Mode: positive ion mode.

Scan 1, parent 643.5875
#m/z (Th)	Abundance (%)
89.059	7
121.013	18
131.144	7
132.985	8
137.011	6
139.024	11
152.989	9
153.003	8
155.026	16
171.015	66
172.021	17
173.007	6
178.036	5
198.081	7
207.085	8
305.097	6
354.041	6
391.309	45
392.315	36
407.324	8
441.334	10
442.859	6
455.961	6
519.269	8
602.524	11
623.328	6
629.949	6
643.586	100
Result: Small ions: 131.144 C8H19O+, 89.059 C4H9O2+. No formula scored well. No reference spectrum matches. tR 9.4 min.

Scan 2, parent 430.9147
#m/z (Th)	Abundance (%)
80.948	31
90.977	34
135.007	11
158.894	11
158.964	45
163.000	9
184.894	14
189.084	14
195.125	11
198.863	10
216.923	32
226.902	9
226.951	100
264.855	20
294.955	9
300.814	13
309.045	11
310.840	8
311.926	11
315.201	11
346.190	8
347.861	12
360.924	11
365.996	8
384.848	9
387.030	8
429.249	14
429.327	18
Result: Reads as inorganic or metal-containing ion. This scan alone may not settle the call. Estimated probability 0.67. tR 13.4 min.

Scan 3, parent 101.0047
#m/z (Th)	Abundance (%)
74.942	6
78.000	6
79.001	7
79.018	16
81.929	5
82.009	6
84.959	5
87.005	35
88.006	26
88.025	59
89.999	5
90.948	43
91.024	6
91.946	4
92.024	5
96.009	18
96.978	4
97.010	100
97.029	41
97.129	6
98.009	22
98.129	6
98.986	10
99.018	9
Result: No formula scored well. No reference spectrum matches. tR 15.0 min.

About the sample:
Instrument: maXis
Run type: blank
Data set: CalTech murine model autism study
